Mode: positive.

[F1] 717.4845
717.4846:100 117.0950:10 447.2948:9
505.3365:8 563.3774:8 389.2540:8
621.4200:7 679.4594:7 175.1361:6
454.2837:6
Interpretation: Tentative composition C36H70NaO12+. The call may need more than this one scan. Retention time: 608 s.

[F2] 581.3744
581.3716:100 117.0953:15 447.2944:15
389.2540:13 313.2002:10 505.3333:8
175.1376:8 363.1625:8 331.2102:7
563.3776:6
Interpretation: No annotation. Retention time: 518 s.

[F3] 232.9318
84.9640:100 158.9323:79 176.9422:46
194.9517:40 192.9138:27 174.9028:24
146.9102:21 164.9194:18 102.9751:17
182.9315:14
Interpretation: Likely inorganic or metal-containing ion. Estimated probability 0.80. Retention time: 750 s.

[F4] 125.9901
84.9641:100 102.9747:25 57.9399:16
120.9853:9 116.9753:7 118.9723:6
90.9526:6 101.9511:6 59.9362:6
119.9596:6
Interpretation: Likely inorganic or metal-containing ion. Estimated probability 0.80. Retention time: 746 s.

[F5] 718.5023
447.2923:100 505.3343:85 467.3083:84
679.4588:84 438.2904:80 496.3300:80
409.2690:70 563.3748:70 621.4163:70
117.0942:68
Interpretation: Candidate ion formulas, none certain: C38H73NO9P+ (score 0.18, explains 83%). Retention time: 697 s.

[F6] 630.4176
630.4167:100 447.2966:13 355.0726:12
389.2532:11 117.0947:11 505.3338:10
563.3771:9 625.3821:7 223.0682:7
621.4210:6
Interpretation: Likely siloxane background ion. This scan alone may not settle the call. Estimated probability 0.93. Retention time: 542 s.

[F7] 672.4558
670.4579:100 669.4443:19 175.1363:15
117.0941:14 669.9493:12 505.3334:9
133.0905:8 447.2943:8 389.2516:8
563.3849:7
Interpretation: Tentative composition C32H66NO13+. The call may need more than this one scan. Some main peaks are unassigned, so the spectrum may be mixed. Retention time: 535 s.

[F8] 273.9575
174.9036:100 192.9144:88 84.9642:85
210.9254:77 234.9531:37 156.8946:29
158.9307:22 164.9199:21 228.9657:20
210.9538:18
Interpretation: Likely inorganic or metal-containing ion. Estimated probability 0.80. Retention time: 751 s.

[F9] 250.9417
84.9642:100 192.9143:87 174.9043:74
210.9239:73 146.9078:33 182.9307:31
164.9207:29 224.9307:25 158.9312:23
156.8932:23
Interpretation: Likely inorganic or metal-containing ion. Estimated probability 0.80. Retention time: 747 s.

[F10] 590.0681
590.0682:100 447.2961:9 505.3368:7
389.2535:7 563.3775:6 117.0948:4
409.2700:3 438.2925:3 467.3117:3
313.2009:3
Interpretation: Likely inorganic or metal-containing ion. This scan alone may not settle the call. Estimated probability 0.76. Retention time: 603 s.

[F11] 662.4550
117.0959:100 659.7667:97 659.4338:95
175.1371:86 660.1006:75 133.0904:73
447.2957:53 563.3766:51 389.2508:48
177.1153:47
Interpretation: Tentative composition C34H64NO11+. The call may need more than this one scan. Retention time: 546 s.

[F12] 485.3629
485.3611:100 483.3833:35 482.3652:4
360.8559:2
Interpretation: Ion formula C29H50NaO4+; adduct and structure open. Another ion of the same compound would help confirm this. Retention time: 496 s.

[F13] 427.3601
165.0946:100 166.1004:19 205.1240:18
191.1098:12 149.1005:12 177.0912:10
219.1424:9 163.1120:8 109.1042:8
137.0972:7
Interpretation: Ion formula C29H47O2+; adduct and structure open. This scan alone may not settle the call. Some main peaks are unassigned, so the spectrum may be mixed. Retention time: 497 s.

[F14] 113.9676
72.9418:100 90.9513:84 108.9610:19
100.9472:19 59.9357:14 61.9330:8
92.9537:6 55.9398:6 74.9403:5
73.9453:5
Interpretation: Likely inorganic or metal-containing ion. Estimated probability 0.80. Retention time: 746 s.

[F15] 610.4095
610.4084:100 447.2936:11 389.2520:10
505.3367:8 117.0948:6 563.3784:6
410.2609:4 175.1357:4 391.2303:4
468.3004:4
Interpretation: Not annotated. Retention time: 570 s.

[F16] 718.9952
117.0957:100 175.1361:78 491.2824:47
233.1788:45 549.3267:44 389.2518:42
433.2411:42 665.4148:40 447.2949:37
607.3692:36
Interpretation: No annotation. Retention time: 514 s.

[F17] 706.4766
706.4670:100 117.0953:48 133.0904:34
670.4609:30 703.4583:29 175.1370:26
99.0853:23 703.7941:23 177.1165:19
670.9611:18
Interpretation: Mass differences fit 2 H2O to 670.4609. Retention time: 540 s.

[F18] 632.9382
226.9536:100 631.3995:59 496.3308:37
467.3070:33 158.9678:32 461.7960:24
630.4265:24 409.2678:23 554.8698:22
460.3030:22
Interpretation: Likely inorganic or metal-containing ion. This scan alone may not settle the call. Estimated probability 0.73. Retention time: 710 s.

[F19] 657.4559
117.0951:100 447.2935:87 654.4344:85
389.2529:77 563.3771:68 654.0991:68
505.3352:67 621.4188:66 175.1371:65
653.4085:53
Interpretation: Tentative composition C34H66NaO10+. The call may need more than this one scan. Some main peaks are unassigned, so the spectrum may be mixed. Retention time: 574 s.

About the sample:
Source: Mus musculus
Instrument: impact
Latitude and longitude as deposited: 32.84 N, 117.26 W
Time: day 28 post-infection
Material: feces
Infection phase: post
Method: LC-MS C18 positive ESI, maXis Impact
Extract: 50% methanol
Health: healthy
Treatment: uninfected control
